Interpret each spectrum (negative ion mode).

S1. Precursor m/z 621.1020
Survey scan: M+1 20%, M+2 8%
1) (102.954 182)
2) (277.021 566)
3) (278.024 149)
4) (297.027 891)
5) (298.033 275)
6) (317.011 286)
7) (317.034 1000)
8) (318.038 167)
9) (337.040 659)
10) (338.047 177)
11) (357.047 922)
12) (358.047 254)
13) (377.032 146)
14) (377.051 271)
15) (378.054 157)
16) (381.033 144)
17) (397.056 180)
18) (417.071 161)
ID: Candidate ion formulas, none certain: C23H29N2O14S2- (96% of fragment height). Elutes at 517 s. Energy setting: 47.

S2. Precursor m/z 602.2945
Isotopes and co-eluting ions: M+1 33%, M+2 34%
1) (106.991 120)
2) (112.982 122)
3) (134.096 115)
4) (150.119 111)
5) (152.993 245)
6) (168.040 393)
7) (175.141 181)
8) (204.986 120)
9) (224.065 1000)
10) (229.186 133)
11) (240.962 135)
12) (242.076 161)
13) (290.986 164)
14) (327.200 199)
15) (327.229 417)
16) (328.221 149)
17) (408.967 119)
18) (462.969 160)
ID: No confident match or formula. Elutes at 520 s. Energy setting: 46.

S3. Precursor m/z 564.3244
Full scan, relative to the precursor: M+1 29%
1) (168.037 46)
2) (224.064 95)
3) (279.229 1000) = C18H31O2-
4) (280.232 181)
5) (281.240 67)
ID: A weak lead: LPC 18:2, C26H50NO7P, [M+HCOO]-. Confidence 0.54. Elutes at 522 s. Energy setting: 43.

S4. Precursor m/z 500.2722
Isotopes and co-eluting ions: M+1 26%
1) (140.008 46)
2) (152.993 72) = CH7NaO5P-
3) (168.039 61)
4) (196.034 54) = C3H12NNaO5P-
5) (214.043 51)
6) (224.065 75) = C5H16NNaO5P-
7) (279.228 1000) = C16H32NaO2-
8) (303.226 95)
ID: A weak lead: LPE 18:1, C23H46NO7P, [M+Na-2H]-. This ion alone may not settle the call. Confidence 0.63. Elutes at 523 s. Energy setting: 38.

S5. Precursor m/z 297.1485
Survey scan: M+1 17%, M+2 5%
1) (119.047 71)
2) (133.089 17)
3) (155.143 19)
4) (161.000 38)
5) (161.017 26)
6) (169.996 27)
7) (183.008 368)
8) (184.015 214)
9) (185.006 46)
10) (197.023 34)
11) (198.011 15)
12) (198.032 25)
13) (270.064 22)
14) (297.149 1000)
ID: Tentative composition C19H21O3-. This scan alone may not settle the call. Confidence 0.87. Elutes at 523 s. Energy setting: 21.

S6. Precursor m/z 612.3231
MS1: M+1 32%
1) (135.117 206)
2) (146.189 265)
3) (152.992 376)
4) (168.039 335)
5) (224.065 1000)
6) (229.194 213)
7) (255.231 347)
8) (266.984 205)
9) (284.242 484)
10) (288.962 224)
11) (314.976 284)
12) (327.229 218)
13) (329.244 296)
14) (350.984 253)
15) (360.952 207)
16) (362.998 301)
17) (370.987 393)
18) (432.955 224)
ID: No annotation. Elutes at 523 s. Energy setting: 47.

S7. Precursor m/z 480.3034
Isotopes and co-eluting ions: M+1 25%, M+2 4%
1) (168.038 42)
2) (224.065 80)
3) (255.230 1000) = C16H31O2-
4) (256.232 211)
ID: Likely formula C23H48NO7P ([M-H]-, ion C23H47NO7P-). Confidence 0.83. Elutes at 526 s. Energy setting: 36.
Ranked candidates for C23H48NO7P [M-H]-: CCCCCCCCCCCCCCCC(=O)OCC(O)COP(=O)(O)OCCN(C)C, p=0.26; CCCCCCCCCCCCCCCC(=O)OC(COCC)COP(=O)(O)OCCN, p=0.05; other, p=0.69

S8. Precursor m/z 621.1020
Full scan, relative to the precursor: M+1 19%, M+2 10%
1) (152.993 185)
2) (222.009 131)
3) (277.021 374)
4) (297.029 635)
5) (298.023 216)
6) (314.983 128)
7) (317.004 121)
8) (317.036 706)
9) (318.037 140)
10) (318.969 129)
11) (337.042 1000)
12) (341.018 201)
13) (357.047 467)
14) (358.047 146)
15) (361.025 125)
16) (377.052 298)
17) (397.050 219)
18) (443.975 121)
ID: Candidate ion formulas, none certain: C23H29N2O14S2- (100% of fragment height). The first would be C23H30N2O14S2 as [M-H]-. Assuming C23H29N2O14S2-: fragments: 377.052 C14H17O10S-, 361.025 C10H17O10S2-, 357.047 C11H17O11S-, 277.021 C6H13O10S-, 222.009 C2H8NO11-. Elutes at 527 s. Energy setting: 47.

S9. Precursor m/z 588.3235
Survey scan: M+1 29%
1) (108.989 90) = C3H2NaO3-
2) (135.988 88) = C2H2NO6-
3) (146.985 106)
4) (150.991 90)
5) (152.992 170) = CH7NaO5P-
6) (168.040 210)
7) (224.066 546) = C5H16NNaO5P-
8) (242.076 88)
9) (259.239 239)
10) (303.230 1000)
11) (304.183 148)
12) (304.232 430)
13) (305.241 816)
14) (306.245 84)
15) (321.143 89)
16) (323.005 107)
17) (402.935 91)
18) (499.939 90)
ID: Tentative composition C27H52NNaO9P-. This ion alone may not settle the call. Confidence 0.78. Elutes at 529 s. Energy setting: 44.6.

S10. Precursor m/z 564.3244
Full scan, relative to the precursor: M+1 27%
1) (168.040 50)
2) (224.065 86)
3) (242.075 41)
4) (279.229 1000) = C18H31O2-
5) (280.231 149)
6) (281.244 421)
7) (282.247 109)
ID: A weak lead: LPC 18:2, C26H50NO7P, [M+HCOO]-. Confidence 0.52. Elutes at 533 s. Energy setting: 43.

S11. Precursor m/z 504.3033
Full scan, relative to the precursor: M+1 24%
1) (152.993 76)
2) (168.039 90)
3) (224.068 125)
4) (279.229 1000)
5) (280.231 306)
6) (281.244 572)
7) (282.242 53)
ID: Tentative composition C25H47NO7P-. This ion alone may not settle the call. Elutes at 533 s. Energy setting: 38.

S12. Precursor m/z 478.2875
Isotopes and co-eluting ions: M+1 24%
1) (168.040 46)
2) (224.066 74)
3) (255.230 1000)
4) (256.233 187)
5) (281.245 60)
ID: Candidate ion formulas, none certain: C25H40N3O6- (78% of fragment height). Elutes at 536 s. Energy setting: 35.8.

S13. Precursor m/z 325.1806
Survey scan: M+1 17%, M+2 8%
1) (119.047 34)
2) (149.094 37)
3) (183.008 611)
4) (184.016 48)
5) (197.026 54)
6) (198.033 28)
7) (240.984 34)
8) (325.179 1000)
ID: Probably not a sample metabolite as such: iron adduct ion, FeC12H33N2O4-. Confidence 0.54. Elutes at 537 s. Energy setting: 24.

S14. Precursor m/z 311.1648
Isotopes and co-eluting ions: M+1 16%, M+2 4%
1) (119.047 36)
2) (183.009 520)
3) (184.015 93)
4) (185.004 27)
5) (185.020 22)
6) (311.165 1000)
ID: Composition C17H27O3S-; not identified further. This scan alone may not settle the call. Elutes at 539 s. Energy setting: 22.

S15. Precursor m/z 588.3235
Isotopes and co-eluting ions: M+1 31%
1) (149.093 45) = C8H14NaO-
2) (152.995 128)
3) (160.997 57) = C3H7NaO4P-
4) (167.101 59)
5) (168.039 166)
6) (170.985 47)
7) (194.121 45)
8) (224.065 444) = C5H16NNaO5P-
9) (242.078 82)
10) (259.237 70)
11) (292.974 50)
12) (303.227 419) = C18H32NaO2-
13) (304.233 181)
14) (305.219 170)
15) (305.245 1000)
16) (306.245 119)
17) (387.046 46)
18) (394.951 62)
ID: Tentative composition C27H52NNaO9P-. This ion alone may not settle the call. Confidence 0.84. Elutes at 540 s. Energy setting: 44.6.

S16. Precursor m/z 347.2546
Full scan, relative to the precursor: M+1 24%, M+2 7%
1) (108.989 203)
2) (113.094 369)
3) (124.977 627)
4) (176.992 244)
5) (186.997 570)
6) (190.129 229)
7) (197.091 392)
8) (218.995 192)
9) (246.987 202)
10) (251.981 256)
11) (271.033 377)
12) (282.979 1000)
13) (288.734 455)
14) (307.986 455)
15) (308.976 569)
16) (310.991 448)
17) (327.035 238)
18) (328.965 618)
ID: Tentative composition C22H35O3-. This scan alone may not settle the call. Some main peaks are unassigned, so the spectrum may be mixed. Elutes at 540 s. Energy setting: 25.

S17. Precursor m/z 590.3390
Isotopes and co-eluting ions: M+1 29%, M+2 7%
1) (152.992 61)
2) (154.988 52) = C6H4O3P-
3) (168.039 113)
4) (192.110 56)
5) (224.065 188)
6) (242.074 41)
7) (261.247 47)
8) (305.193 81) = C15H29O6-
9) (305.244 1000) = C20H33O2-
10) (306.247 295)
11) (307.259 74)
ID: A weak lead: LPC 20:3, C28H52NO7P, [M+HCOO]-. This scan alone may not settle the call. Confidence 0.67. Elutes at 541 s. Energy setting: 45.

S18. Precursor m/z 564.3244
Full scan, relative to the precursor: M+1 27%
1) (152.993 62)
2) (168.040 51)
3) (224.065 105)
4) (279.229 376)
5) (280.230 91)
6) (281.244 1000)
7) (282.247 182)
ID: Composition C27H51NO9P-; not identified further. This scan alone may not settle the call. Some main peaks are unassigned, so the spectrum may be mixed. Elutes at 543 s. Energy setting: 43.

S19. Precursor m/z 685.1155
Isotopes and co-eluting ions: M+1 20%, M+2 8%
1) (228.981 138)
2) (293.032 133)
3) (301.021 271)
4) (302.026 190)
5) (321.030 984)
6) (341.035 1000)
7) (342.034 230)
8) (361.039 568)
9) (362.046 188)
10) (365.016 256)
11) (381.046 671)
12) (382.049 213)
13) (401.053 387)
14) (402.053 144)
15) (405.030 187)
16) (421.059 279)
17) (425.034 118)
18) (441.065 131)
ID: Candidate ion formulas, none certain: C32H29O15S- (100% of fragment height). Elutes at 543 s. Energy setting: 52.

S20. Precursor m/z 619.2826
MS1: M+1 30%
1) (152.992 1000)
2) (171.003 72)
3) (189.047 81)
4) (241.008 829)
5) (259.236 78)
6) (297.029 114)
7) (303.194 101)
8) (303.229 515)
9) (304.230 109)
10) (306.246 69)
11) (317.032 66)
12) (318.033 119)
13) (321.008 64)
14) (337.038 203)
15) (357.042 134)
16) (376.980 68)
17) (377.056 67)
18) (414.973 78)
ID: Composition C29H48O12P-; not identified further. Elutes at 543 s. Energy setting: 47.

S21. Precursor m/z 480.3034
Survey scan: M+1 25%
1) (168.039 44)
2) (224.066 121)
3) (255.230 1000) = C16H31O2-
4) (256.233 233)
ID: Likely formula C23H48NO7P ([M-H]-, ion C23H47NO7P-). Confidence 0.83. Elutes at 546 s. Energy setting: 36.
Ranked candidates for C23H48NO7P [M-H]-: CCCCCCCCCCCCCCCC(=O)OCC(O)COP(=O)(O)OCCN(C)C, p=0.26; CCCCCCCCCCCCCCCC(=O)OC(COCC)COP(=O)(O)OCCN, p=0.05; other, p=0.69

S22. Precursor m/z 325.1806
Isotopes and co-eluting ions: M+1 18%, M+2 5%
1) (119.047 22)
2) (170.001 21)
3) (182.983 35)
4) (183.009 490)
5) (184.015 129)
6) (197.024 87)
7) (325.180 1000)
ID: Composition C18H29O3S-; not identified further. This scan alone may not settle the call. Elutes at 546 s. Energy setting: 24.

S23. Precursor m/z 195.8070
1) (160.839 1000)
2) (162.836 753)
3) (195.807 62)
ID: Likely inorganic or metal-containing ion. Confidence 0.80. Elutes at 547 s. Energy setting: 13.2.

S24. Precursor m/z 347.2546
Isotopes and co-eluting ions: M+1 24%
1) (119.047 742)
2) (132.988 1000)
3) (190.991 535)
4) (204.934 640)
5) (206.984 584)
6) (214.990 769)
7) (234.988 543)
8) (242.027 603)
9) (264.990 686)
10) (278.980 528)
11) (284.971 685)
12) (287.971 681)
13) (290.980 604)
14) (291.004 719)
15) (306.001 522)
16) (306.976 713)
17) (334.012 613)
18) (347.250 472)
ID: Tentative composition C22H35O3-. This scan alone may not settle the call. Some main peaks are unassigned, so the spectrum may be mixed. Elutes at 550 s. Energy setting: 25.

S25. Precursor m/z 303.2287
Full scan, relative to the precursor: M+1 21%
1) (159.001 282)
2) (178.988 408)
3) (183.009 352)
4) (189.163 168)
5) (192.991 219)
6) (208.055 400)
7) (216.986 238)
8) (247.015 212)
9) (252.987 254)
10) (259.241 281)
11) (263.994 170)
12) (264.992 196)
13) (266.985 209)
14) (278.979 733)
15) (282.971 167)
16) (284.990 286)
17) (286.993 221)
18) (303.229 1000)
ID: Tentative composition C20H31O2-. May be an in-source fragment. Some main peaks are unassigned, so the spectrum may be mixed. Elutes at 553 s. Energy setting: 22.

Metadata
Source: Homo sapiens
MS platform: Agilent 6550 QTOF
Run details: material: follicular fluid; method: RPLC negative mode; clinical group: unexplained infertility; fertility status: UI; sample source: Follicular fluid
Dataset: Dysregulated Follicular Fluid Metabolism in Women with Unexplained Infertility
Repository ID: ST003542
